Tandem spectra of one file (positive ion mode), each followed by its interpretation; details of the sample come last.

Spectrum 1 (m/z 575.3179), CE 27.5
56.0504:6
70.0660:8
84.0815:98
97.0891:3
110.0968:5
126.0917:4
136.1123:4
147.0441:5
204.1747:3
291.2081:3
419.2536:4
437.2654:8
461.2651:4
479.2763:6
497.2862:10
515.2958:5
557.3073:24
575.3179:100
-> Tentative formulas, best first: C27H47N2O11+ (80% of fragment height). Top candidate: [M+H]+ of C27H46N2O11. Assuming C27H47N2O11+: peaks explained: 557.3073 C27H45N2O10+, 497.2862 C25H41N2O8+, 479.2763 C25H39N2O7+, 437.2654 C23H37N2O6+, 147.0441 C9H7O2+, 136.1123 C9H14N+, 126.0917 C7H12NO+, 110.0968 C7H12N+, 84.0815 C5H10N+, 70.0660 C4H8N+, 56.0504 C3H6N+. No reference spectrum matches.

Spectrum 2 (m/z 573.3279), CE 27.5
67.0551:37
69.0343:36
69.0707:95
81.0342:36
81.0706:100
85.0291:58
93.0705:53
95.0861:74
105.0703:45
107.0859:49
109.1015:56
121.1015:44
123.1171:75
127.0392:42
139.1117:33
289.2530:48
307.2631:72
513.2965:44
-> Low-mass fragments fit 139.1117 C9H15O+, 127.0392 C6H7O3+, 123.1171 C9H15+, 121.1015 C9H13+, 109.1015 C8H13+, 107.0859 C8H11+, 105.0703 C8H9+, 95.0861 C7H11+, 93.0705 C7H9+, 85.0291 C4H5O2+, 81.0706 C6H9+, 81.0342 C5H5O+. No confident formula. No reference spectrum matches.

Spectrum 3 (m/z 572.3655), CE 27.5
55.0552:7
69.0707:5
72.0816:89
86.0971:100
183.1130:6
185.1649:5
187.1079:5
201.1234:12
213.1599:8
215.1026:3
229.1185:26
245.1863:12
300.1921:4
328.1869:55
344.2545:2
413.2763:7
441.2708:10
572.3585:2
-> [M+H]+ of C27H49N5O8; a weak lead is CCC(C)C(N)C(=O)NC(C(=O)NC(CC(=O)O)C(=O)NC(C(=O)NC(C(=O)O)C(C)CC)C(C)CC)C(C)C or something close to it. Confidence 0.50.
Annotated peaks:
- 55.0552 C4H7+
- 69.0707 C5H9+
- 72.0816 C4H10N+
- 86.0971 C5H12N+
- 183.1130 C9H15N2O2+
- 185.1649 C10H21N2O+
- 187.1079 C8H15N2O3+
- 201.1234 C9H17N2O3+
- 213.1599 C11H21N2O2+
- 229.1185 C10H17N2O4+
- 245.1863 C12H25N2O3+
- 328.1869 C15H26N3O5+
- 413.2763 C20H37N4O5+
- 441.2708 C21H37N4O6+

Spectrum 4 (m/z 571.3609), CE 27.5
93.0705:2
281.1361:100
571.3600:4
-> Tentative formulas, best first: C32H52NaO7+ (100% of fragment height). Top candidate: [M+Na]+ of C32H52O7. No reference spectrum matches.

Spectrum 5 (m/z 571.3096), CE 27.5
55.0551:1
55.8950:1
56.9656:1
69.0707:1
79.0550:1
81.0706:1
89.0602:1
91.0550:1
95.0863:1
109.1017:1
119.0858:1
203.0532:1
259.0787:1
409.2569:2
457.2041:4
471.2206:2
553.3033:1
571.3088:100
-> Likely formula C27H48O11 ([M+Na]+, ion C27H48NaO11+). Confidence 0.91.
Annotated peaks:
- 55.0551 C4H7+
- 69.0707 C5H9+
- 79.0550 C6H7+
- 81.0706 C6H9+
- 89.0602 C4H9O2+
- 91.0550 C7H7+
- 95.0863 C7H11+
- 109.1017 C8H13+
- 119.0858 C9H11+
- 203.0532 C6H12NaO6+
- 259.0787 C9H16NaO7+
- 409.2569 C21H38NaO6+
- 471.2206 C21H36NaO10+
- 571.3088 C27H48NaO11+ precursor

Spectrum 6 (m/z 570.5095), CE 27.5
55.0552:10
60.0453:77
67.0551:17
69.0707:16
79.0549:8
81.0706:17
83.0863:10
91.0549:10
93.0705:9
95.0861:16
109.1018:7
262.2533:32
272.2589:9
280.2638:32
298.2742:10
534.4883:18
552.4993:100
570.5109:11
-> Likely formula C34H67NO5 ([M+H]+, ion C34H68NO5+). Confidence 0.98.
Annotated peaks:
- 55.0552 C4H7+
- 60.0453 C2H6NO+
- 67.0551 C5H7+
- 69.0707 C5H9+
- 79.0549 C6H7+
- 81.0706 C6H9+
- 83.0863 C6H11+
- 91.0549 C7H7+
- 93.0705 C7H9+
- 95.0861 C7H11+
- 109.1018 C8H13+
- 262.2533 C18H32N+
- 272.2589 C16H34NO2+
- 280.2638 C18H34NO+
- 298.2742 C18H36NO2+
- 534.4883 C34H64NO3+ (2 H2O lost)
- 552.4993 C34H66NO4+ (H2O lost)
- 570.5109 C34H68NO5+ precursor

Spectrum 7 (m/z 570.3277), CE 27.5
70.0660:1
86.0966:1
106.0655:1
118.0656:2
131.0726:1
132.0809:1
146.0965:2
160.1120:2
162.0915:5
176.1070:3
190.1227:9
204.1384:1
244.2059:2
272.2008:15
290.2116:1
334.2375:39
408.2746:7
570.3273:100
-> Low-mass fragments fit 162.0915 C10H12NO+, 146.0965 C10H12N+. No confident formula. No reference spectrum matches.

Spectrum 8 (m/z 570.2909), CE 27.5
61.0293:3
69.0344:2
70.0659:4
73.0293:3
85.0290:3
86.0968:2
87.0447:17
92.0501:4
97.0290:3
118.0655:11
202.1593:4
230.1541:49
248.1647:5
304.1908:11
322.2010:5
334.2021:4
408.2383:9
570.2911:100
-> Ion formula probably C28H44NO11+. Confidence 0.61.
Annotated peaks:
- 61.0293 C2H5O2+
- 69.0344 C4H5O+
- 70.0659 C4H8N+
- 73.0293 C3H5O2+
- 85.0290 C4H5O2+
- 86.0968 C5H12N+
- 87.0447 C4H7O2+
- 92.0501 C6H6N+
- 97.0290 C5H5O2+
- 118.0655 C8H8N+
- 202.1593 C14H20N+
- 230.1541 C15H20NO+
- 248.1647 C15H22NO2+
- 304.1908 C18H26NO3+
- 334.2021 C19H28NO4+
- 408.2383 C22H34NO6+
- 570.2911 C28H44NO11+ precursor

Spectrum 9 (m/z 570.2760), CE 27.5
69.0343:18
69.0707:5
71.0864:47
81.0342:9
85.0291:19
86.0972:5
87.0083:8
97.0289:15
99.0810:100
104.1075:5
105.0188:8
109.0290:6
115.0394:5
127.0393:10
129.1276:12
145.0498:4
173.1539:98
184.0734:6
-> Ion formula probably C24H44NO14+. Confidence 0.87.
Annotated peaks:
- 69.0343 C4H5O+
- 69.0707 C5H9+
- 71.0864 C5H11+
- 81.0342 C5H5O+
- 85.0291 C4H5O2+
- 86.0972 C5H12N+
- 87.0083 C3H3O3+
- 97.0289 C5H5O2+
- 99.0810 C6H11O+
- 104.1075 C5H14NO+
- 105.0188 C3H5O4+
- 109.0290 C6H5O2+
- 115.0394 C5H7O3+
- 127.0393 C6H7O3+
- 129.1276 C8H17O+
- 145.0498 C6H9O4+
- 173.1539 C10H21O2+

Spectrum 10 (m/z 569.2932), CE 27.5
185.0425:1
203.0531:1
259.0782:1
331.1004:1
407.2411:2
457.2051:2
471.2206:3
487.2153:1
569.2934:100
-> Likely formula C27H46O11 ([M+Na]+, ion C27H46NaO11+). Confidence 0.90.
Annotated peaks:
- 185.0425 C6H10NaO5+
- 203.0531 C6H12NaO6+
- 331.1004 C12H20NaO9+
- 407.2411 C21H36NaO6+
- 457.2051 C20H34NaO10+
- 471.2206 C21H36NaO10+ (C6H10O lost)
- 487.2153 C21H36NaO11+ (C6H10 lost)
- 569.2934 C27H46NaO11+ precursor

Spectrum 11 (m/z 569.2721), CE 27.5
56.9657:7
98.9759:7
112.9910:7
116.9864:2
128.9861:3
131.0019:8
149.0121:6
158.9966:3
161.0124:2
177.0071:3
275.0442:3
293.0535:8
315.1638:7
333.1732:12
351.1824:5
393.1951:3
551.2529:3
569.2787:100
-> No confident formula. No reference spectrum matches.

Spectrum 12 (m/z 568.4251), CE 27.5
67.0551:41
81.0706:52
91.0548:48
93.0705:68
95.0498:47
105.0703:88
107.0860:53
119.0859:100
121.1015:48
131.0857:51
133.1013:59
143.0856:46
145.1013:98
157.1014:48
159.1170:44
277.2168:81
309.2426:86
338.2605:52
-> Low-mass fragments fit 159.1170 C12H15+, 157.1014 C12H13+, 145.1013 C11H13+, 143.0856 C11H11+, 133.1013 C10H13+, 131.0857 C10H11+, 121.1015 C9H13+, 119.0859 C9H11+, 107.0860 C8H11+, 105.0703 C8H9+, 95.0498 C6H7O+, 93.0705 C7H9+, 91.0548 C7H7+, 81.0706 C6H9+. No confident formula. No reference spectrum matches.

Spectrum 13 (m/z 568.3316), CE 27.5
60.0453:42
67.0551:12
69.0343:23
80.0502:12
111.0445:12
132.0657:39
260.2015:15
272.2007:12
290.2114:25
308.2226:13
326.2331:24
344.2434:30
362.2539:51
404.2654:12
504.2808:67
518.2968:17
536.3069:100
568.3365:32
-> Neutral losses: CH4O to 536.3069. Low-mass fragments fit 132.0657 C5H10NO3+, 111.0445 C6H7O2+, 80.0502 C5H6N+. Tentative formulas, best first: C26H50NO12+ (76% of fragment height). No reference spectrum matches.

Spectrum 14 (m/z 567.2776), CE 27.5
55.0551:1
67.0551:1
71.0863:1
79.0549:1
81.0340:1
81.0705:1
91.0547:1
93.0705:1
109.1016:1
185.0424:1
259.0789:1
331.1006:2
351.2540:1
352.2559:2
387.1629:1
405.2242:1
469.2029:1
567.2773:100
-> Likely formula C27H44O11 ([M+Na]+, ion C27H44NaO11+). Confidence 0.89.
Annotated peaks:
- 55.0551 C4H7+
- 67.0551 C5H7+
- 71.0863 C5H11+
- 79.0549 C6H7+
- 81.0340 C5H5O+
- 81.0705 C6H9+
- 91.0547 C7H7+
- 93.0705 C7H9+
- 109.1016 C8H13+
- 185.0424 C6H10NaO5+
- 259.0789 C9H16NaO7+
- 331.1006 C12H20NaO9+
- 351.2540 C21H35O4+
- 387.1629 C16H28NaO9+
- 567.2773 C27H44NaO11+ precursor
Ranked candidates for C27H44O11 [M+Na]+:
- 0.12 C=CC(=C)CCC=C(C)CCC=C(C)COC1OC(CO)C(OC2OC(CO)C(O)C(O)C2O)C(O)C1O
- 0.88 not listed

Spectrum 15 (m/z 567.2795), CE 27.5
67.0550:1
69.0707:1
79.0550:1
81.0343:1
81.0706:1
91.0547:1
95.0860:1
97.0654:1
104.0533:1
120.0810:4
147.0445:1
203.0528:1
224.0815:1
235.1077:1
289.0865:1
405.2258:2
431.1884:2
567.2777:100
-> Low-mass fragments fit 120.0810 C8H10N+, 97.0654 C6H9O+, 95.0860 C7H11+, 91.0547 C7H7+, 81.0706 C6H9+. No confident formula. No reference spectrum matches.

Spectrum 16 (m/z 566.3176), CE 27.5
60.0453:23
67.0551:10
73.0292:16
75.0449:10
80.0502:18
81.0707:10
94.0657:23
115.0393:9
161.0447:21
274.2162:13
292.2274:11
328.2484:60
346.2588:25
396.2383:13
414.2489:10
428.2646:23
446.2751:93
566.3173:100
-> Ion formula probably C26H48NO12+. Confidence 0.57.
Annotated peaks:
- 60.0453 C2H6NO+
- 67.0551 C5H7+
- 73.0292 C3H5O2+
- 75.0449 C3H7O2+
- 80.0502 C5H6N+
- 81.0707 C6H9+
- 94.0657 C6H8N+
- 115.0393 C5H7O3+
- 161.0447 C6H9O5+
- 292.2274 C18H30NO2+
- 328.2484 C18H34NO4+
- 346.2588 C18H36NO5+
- 414.2489 C21H36NO7+
- 428.2646 C22H38NO7+
- 446.2751 C22H40NO8+
- 566.3173 C26H48NO12+ precursor

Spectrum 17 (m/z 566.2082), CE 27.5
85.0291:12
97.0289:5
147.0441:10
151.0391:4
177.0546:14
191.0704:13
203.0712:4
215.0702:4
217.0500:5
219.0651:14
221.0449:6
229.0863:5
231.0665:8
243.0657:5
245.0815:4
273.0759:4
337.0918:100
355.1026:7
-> Ion formula probably C23H36NO15+. Some main peaks are unassigned, so the spectrum may be mixed.

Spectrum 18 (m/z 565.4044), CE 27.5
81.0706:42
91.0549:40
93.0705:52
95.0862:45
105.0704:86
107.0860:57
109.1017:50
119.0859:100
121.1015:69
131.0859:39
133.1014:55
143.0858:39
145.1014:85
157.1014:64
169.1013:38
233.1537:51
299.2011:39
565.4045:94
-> [M+H]+ of C40H52O2; a weak lead is CC(C#CC1=C(C)CC(O)CC1(C)C)=CC=CC(C)=CC=CC=C(C)C=CC=C(C)C#CC1C(C)=CC(O)CC1(C)C or something close to it. Class: Prenol lipids. Confidence 0.51.
Annotated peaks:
- 81.0706 C6H9+
- 91.0549 C7H7+
- 93.0705 C7H9+
- 95.0862 C7H11+
- 105.0704 C8H9+
- 107.0860 C8H11+
- 109.1017 C8H13+
- 119.0859 C9H11+
- 121.1015 C9H13+
- 131.0859 C10H11+
- 133.1014 C10H13+
- 143.0858 C11H11+
- 145.1014 C11H13+
- 157.1014 C12H13+
- 169.1013 C13H13+
- 233.1537 C15H21O2+
- 299.2011 C20H27O2+
- 565.4045 C40H53O2+ precursor
Ranked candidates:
- 0.05 violaxanthin, CC(C=CC=C(C)C=CC12OC1(C)CC(O)CC2(C)C)=CC=CC=C(C)C=CC=C(C)C=CC12OC1(C)CC(O)CC2(C)C as [M+H-2H2O]+
- 0.05 CC(C#CC1=C(C)CC(O)CC1(C)C)=CC=CC(C)=CC=CC=C(C)C=CC=C(C)C#CC1C(C)=CC(O)CC1(C)C as [M+H]+
- 0.90 not listed

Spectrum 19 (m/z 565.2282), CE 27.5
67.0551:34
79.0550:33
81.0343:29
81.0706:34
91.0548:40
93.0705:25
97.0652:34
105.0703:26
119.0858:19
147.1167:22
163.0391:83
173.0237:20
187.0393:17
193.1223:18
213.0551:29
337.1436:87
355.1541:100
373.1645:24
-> Ion formula probably C28H37O12+. Confidence 0.90.
Annotated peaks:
- 67.0551 C5H7+
- 79.0550 C6H7+
- 81.0343 C5H5O+
- 81.0706 C6H9+
- 91.0548 C7H7+
- 93.0705 C7H9+
- 97.0652 C6H9O+
- 105.0703 C8H9+
- 119.0858 C9H11+
- 147.1167 C11H15+
- 163.0391 C9H7O3+
- 187.0393 C11H7O3+
- 193.1223 C12H17O2+
- 213.0551 C13H9O3+
- 337.1436 C21H21O4+
- 355.1541 C21H23O5+

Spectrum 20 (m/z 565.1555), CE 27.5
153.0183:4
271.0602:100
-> [M+H]+ of C26H28O14; a weak lead is Apiin, O=c1cc(-c2ccc(O)cc2)oc2cc(OC3OC(CO)C(O)C(O)C3OC3OCC(O)(CO)C3O)cc(O)c12 or something close to it. Class: Flavonoids. Confidence 0.52.
Annotated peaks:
- 271.0602 C15H11O5+
Ranked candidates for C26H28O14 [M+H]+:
- 0.36 Apiin, O=c1cc(-c2ccc(O)cc2)oc2cc(OC3OC(CO)C(O)C(O)C3OC3OCC(O)(CO)C3O)cc(O)c12
- 0.64 not listed

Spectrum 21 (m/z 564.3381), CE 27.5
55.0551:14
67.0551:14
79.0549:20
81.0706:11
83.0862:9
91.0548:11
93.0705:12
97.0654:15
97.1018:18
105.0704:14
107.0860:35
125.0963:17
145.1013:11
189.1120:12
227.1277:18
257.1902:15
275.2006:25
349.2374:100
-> Likely formula C27H46O11 ([M+NH4]+, ion C27H50NO11+). Confidence 0.96.
Annotated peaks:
- 55.0551 C4H7+
- 67.0551 C5H7+
- 79.0549 C6H7+
- 81.0706 C6H9+
- 83.0862 C6H11+
- 91.0548 C7H7+
- 93.0705 C7H9+
- 97.0654 C6H9O+
- 97.1018 C7H13+
- 105.0704 C8H9+
- 107.0860 C8H11+
- 125.0963 C8H13O+
- 145.1013 C11H13+
- 189.1120 C9H17O4+
- 227.1277 C12H19O4+
- 257.1902 C18H25O+
- 275.2006 C18H27O2+

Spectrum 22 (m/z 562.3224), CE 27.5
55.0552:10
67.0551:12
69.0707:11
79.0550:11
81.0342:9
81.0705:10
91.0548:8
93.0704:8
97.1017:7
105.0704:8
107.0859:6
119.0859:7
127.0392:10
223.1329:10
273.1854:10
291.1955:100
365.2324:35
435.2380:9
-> Likely formula C27H44O11 ([M+NH4]+, ion C27H48NO11+). Confidence 0.87.
Annotated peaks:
- 55.0552 C4H7+
- 67.0551 C5H7+
- 69.0707 C5H9+
- 79.0550 C6H7+
- 81.0342 C5H5O+
- 81.0705 C6H9+
- 91.0548 C7H7+
- 93.0704 C7H9+
- 97.1017 C7H13+
- 105.0704 C8H9+
- 107.0859 C8H11+
- 119.0859 C9H11+
- 127.0392 C6H7O3+
- 223.1329 C13H19O3+
- 273.1854 C18H25O2+
- 291.1955 C18H27O3+
- 365.2324 C21H33O5+
- 435.2380 C24H35O7+

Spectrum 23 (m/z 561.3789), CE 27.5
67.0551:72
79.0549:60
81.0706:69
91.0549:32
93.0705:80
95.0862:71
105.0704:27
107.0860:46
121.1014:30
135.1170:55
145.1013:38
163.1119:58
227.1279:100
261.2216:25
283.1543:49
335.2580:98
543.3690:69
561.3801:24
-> Likely formula C33H52O7 ([M+H]+, ion C33H53O7+). Confidence 0.76.
Annotated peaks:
- 67.0551 C5H7+
- 79.0549 C6H7+
- 81.0706 C6H9+
- 91.0549 C7H7+
- 93.0705 C7H9+
- 95.0862 C7H11+
- 105.0704 C8H9+
- 107.0860 C8H11+
- 121.1014 C9H13+
- 135.1170 C10H15+
- 145.1013 C11H13+
- 163.1119 C11H15O+
- 227.1279 C12H19O4+
- 261.2216 C18H29O+
- 283.1543 C15H23O5+
- 543.3690 C33H51O6+ (H2O lost)
- 561.3801 C33H53O7+ precursor

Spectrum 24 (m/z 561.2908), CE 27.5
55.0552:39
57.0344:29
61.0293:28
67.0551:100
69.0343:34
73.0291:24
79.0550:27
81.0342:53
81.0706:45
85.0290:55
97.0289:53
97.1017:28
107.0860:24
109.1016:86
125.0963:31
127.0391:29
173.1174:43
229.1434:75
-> Ion formula probably C27H45O12+. Confidence 0.78.
Annotated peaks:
- 55.0552 C4H7+
- 57.0344 C3H5O+
- 61.0293 C2H5O2+
- 67.0551 C5H7+
- 69.0343 C4H5O+
- 73.0291 C3H5O2+
- 79.0550 C6H7+
- 81.0342 C5H5O+
- 81.0706 C6H9+
- 85.0290 C4H5O2+
- 97.0289 C5H5O2+
- 97.1017 C7H13+
- 107.0860 C8H11+
- 109.1016 C8H13+
- 125.0963 C8H13O+
- 127.0391 C6H7O3+
- 173.1174 C9H17O3+
- 229.1434 C12H21O4+

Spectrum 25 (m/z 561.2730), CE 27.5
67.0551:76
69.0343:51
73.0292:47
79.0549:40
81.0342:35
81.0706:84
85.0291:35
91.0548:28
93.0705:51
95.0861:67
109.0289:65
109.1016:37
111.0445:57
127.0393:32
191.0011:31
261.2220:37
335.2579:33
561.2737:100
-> Ion formula probably C27H45O10S+. Confidence 0.76.
Annotated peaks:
- 67.0551 C5H7+
- 69.0343 C4H5O+
- 73.0292 C3H5O2+
- 79.0549 C6H7+
- 81.0342 C5H5O+
- 81.0706 C6H9+
- 85.0291 C4H5O2+
- 91.0548 C7H7+
- 93.0705 C7H9+
- 95.0861 C7H11+
- 109.0289 C6H5O2+
- 109.1016 C8H13+
- 111.0445 C6H7O2+
- 127.0393 C6H7O3+
- 191.0011 C6H7O5S+
- 261.2220 C18H29O+
- 561.2737 C27H45O10S+ precursor

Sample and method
Species named by the depositors: Broussonetia papyrifera
Mass spectrometer: Q Exactive
Project: Reference metabolome of Broussonetia papyrifera, several tissues, redundant spectra removed
